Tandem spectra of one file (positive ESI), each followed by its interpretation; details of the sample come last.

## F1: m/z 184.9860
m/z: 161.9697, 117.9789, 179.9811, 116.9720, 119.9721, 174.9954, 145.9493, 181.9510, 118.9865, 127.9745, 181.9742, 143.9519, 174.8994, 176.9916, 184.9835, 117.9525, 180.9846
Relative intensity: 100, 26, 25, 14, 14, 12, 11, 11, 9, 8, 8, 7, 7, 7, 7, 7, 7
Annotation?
Likely inorganic or metal-containing ion. Estimated probability 0.80. Elutes at 8.8 min.

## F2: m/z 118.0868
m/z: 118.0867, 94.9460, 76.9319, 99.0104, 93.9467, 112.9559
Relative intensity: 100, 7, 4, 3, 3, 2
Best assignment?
Best ion formula, uncertain: C5H12NO2+. A better scan would help confirm this. Elutes at 8.8 min.

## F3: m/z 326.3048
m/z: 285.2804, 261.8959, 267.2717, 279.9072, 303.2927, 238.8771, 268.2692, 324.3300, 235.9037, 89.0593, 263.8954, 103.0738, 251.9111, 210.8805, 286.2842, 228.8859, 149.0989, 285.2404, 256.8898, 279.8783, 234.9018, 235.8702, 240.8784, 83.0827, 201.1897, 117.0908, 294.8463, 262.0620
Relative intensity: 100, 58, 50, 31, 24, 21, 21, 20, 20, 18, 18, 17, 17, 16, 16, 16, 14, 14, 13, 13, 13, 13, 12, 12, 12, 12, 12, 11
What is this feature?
Best ion formula, uncertain: C20H40NO2+. Much of the strong signal is not assigned to this ion. Elutes at 8.7 min.

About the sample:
Organism: Mus musculus
Mass spectrometer: maXis
This injection: material: serum; treatment: poly I:C, Streptococcus
Project: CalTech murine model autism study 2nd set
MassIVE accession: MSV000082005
